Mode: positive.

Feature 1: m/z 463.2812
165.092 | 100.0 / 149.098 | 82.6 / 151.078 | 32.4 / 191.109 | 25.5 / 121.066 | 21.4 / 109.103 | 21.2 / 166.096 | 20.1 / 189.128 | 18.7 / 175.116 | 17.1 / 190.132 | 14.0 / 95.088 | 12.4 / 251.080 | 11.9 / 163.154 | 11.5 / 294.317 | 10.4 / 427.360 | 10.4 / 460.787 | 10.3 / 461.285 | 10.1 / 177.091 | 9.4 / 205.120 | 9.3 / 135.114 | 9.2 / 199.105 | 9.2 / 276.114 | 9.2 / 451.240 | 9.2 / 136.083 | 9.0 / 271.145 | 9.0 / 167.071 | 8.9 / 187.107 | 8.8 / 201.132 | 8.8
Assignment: No formula scored well. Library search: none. tR 522 s.

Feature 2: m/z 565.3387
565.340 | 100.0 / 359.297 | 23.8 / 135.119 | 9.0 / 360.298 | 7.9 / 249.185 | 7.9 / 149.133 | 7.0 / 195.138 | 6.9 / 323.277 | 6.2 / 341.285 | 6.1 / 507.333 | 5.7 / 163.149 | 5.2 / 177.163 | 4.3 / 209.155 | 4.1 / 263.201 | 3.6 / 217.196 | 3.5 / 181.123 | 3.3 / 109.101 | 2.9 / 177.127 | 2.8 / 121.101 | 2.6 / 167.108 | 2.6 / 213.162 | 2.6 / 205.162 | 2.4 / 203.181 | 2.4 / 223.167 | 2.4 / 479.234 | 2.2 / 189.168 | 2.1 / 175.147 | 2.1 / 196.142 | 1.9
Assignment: Fragments with one fitting formula: 121.101 C9H13+, 109.101 C8H13+. No formula scored well. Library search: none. tR 530 s.

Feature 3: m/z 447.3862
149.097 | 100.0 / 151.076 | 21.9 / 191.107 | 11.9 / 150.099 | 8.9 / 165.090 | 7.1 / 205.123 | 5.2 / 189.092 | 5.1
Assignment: Ion formula probably C29H51O3+. Another ion of the same compound would help confirm this. tR 539 s.

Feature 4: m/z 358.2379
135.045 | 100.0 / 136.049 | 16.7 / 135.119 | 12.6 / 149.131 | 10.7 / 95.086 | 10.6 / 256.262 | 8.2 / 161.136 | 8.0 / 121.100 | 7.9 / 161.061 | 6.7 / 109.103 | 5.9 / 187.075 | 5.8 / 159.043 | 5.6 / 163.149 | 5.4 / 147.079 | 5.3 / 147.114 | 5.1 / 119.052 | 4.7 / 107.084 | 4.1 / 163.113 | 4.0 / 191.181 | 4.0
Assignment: Ion formula probably C20H33NNaO3+. tR 543 s.

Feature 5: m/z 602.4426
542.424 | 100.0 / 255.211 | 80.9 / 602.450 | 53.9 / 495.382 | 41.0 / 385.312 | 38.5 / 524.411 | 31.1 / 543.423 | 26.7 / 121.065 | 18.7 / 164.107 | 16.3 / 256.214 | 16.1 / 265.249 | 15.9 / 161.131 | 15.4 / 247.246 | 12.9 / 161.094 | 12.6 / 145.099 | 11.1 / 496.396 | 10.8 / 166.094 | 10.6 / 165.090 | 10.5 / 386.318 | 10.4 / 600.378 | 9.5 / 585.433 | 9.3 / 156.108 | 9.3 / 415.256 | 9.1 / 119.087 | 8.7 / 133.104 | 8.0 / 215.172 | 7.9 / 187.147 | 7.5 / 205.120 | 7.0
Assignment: Fragments with one fitting formula: 164.107 C10H14NO+. No formula scored well. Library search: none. tR 546 s.

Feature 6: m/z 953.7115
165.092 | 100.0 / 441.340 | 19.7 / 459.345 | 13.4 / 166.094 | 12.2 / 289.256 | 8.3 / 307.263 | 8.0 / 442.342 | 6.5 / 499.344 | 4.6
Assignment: Ion formula C58H97O10+; adduct and structure open. tR 550 s.

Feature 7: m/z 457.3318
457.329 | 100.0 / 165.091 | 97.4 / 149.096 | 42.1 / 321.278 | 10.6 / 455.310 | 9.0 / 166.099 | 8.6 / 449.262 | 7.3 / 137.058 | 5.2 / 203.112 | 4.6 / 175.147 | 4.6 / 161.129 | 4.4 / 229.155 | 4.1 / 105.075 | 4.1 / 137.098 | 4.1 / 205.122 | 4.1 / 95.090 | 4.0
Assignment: Fragments with one fitting formula: 165.091 C10H13O2+, 149.096 C10H13O+. No formula scored well. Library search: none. tR 557 s.

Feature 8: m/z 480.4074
165.091 | 100.0 (C10H13O2+) / 480.411 | 36.1 / 166.096 | 25.6 / 149.097 | 12.9 / 109.103 | 12.0 / 144.104 | 9.6 / 273.224 | 9.2 / 85.032 | 8.1 / 315.228 | 7.4 / 164.082 | 7.3 / 137.058 | 6.1 / 119.085 | 6.1 (C9H11+) / 281.183 | 5.4 / 173.097 | 5.3 / 149.134 | 5.0 / 179.068 | 5.0 / 107.081 | 4.8 / 175.152 | 4.5 / 373.227 | 4.5 / 109.065 | 4.5 (C7H9O+) / 203.100 | 4.2 / 125.118 | 4.1 / 146.032 | 4.0 / 319.285 | 4.0
Assignment: Ion formula probably C29H54NO4+. tR 560 s.

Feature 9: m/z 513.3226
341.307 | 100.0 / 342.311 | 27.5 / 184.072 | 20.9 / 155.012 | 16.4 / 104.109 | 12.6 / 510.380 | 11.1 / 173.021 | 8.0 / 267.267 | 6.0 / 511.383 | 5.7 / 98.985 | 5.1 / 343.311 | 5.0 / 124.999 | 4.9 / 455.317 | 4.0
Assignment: Ion formula C24H50O9P+; adduct and structure open. tR 560 s.

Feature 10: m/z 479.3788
165.090 | 100.0 (C10H13O2+) / 149.097 | 25.9 / 205.121 | 18.0 (C13H17O2+) / 263.123 | 16.1 / 177.091 | 12.3 (C11H13O2+) / 443.355 | 10.1 / 123.116 | 9.8 (C9H15+) / 166.098 | 9.7 / 203.106 | 7.7 (C13H15O2+) / 191.107 | 7.5 (C12H15O2+) / 135.114 | 6.9 / 317.247 | 6.8 (C21H33O2+ (loss of C8H18O3)) / 219.135 | 6.8 / 175.109 | 5.3 / 95.083 | 5.1 / 231.140 | 5.1 / 163.115 | 4.9 / 233.157 | 4.6 / 477.312 | 4.5
Assignment: Ion formula probably C29H51O5+. Another ion of the same compound would help confirm this. tR 578 s.

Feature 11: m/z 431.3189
271.205 | 100.0 (C19H27O+ (loss of C8H16O3)) / 165.090 | 70.1 / 253.195 | 44.6 (C19H25+ (loss of C8H18O4)) / 166.095 | 38.5 / 272.210 | 26.9 / 161.133 | 25.5 (C12H17+) / 413.305 | 21.9 (C27H41O3+ (loss of H2O)) / 299.234 | 14.4 / 147.117 | 13.9 (C11H15+) / 273.222 | 12.2 (C19H29O+ (loss of C8H14O3)) / 167.098 | 11.8 / 191.107 | 11.8 (C12H15O2+) / 197.136 | 11.6 / 185.130 | 11.2 / 177.090 | 10.3 (C11H13O2+) / 199.146 | 10.3 / 395.294 | 9.8 (C27H39O2+ (loss of 2 H2O)) / 205.126 | 9.5 / 137.096 | 9.4 (C9H13O+) / 107.086 | 9.3 / 173.134 | 8.8 / 254.196 | 8.2 / 414.308 | 8.1 / 105.066 | 8.1 / 171.113 | 8.0 / 159.120 | 8.0 / 145.102 | 7.7 / 321.241 | 7.3 (C20H33O3+ (loss of C7H10O))
Assignment: Ion formula C27H43O4+; adduct and structure open. This scan alone may not settle the call. tR 578 s.

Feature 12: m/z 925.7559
165.091 | 100.0 (C10H13O2+) / 445.367 | 18.1 (C29H49O3+) / 166.094 | 11.4 / 427.355 | 6.7 (C29H47O2+) / 446.371 | 6.2
Assignment: Ion formula probably C58H101O8+. Class: Prenol lipids. tR 581 s.
Structure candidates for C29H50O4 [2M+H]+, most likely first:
- Cc1c(C)c2c(c(C)c1O)CCC(C)(CCCC(C)CCCC(C)(O)CCCC(C)(C)O)O2: 0.24
- CC1=C(C)C(=O)C(CCC(C)(O)CCCC(C)CCCC(C)CCCC(C)CO)=C(C)C1=O: 0.10
- CC1=C(C)C(=O)C(CCC(C)(O)CCCC(C)CCCC(C)CCCC(C)(C)O)=C(C)C1=O: 0.05
- Cc1c(C)c2c(c(C)c1O)CCC(C)(CCCC(C)CC(O)CC(C)CCCC(C)(C)O)O2: 0.04
- not listed: 0.57

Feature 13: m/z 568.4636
368.352 | 100.0 (C23H46NO2+) / 311.294 | 34.2 (C20H39O2+) / 369.357 | 18.6 / 568.458 | 14.3 (C33H62NO6+ (precursor)) / 312.299 | 10.7 / 123.118 | 9.2 / 102.093 | 8.3 / 394.370 | 5.6 / 165.091 | 4.3 (C10H13O2+)
Assignment: C33H62NO6+; most likely C33H61NO6 as [M+H]+. No structure assigned. This scan alone may not settle the call. tR 585 s.
Structure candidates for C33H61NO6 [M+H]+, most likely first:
- CCCCCCCCCCCCCCCCCC(=O)OCCN1C(C)(C)CC(OC(=O)CCC(=O)O)CC1(C)C (in silico): 0.16
- not listed: 0.84

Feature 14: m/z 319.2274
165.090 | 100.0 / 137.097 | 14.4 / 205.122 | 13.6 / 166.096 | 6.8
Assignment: Ion formula probably C20H31O3+. This scan alone may not settle the call. tR 592 s.

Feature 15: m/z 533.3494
473.325 | 100.0 (C29H45O5+ (loss of H5NaO2)) / 474.332 | 29.1 / 197.187 | 20.6 / 475.327 | 15.6 / 531.365 | 14.7 / 95.087 | 12.8 / 109.103 | 12.2 / 151.073 | 11.1 (C7H12NaO2+) / 225.182 | 10.4 (C12H26NaO2+) / 475.290 | 8.5 / 217.191 | 8.4 / 161.136 | 7.7 / 207.171 | 7.7 (C12H24NaO+) / 179.181 | 7.6 / 165.049 | 7.1 / 177.084 | 6.8 / 96.092 | 6.4 / 303.185 | 6.1 / 257.165 | 6.0 / 309.206 | 6.0 (C18H29O4+) / 190.171 | 5.9 / 203.186 | 5.3 / 189.160 | 5.2 / 137.092 | 5.2 / 181.086 | 4.8 (C10H13O3+) / 189.091 | 4.8 (C12H13O2+) / 210.021 | 4.8 / 279.028 | 4.8
Assignment: Ion formula probably C29H50NaO7+. tR 600 s.

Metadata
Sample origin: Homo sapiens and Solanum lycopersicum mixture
MS platform: maXis
Material: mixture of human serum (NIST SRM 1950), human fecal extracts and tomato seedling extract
Serum percent: 0
Extract: 70/30 methanol/water, SPE Oasis HLB
Study: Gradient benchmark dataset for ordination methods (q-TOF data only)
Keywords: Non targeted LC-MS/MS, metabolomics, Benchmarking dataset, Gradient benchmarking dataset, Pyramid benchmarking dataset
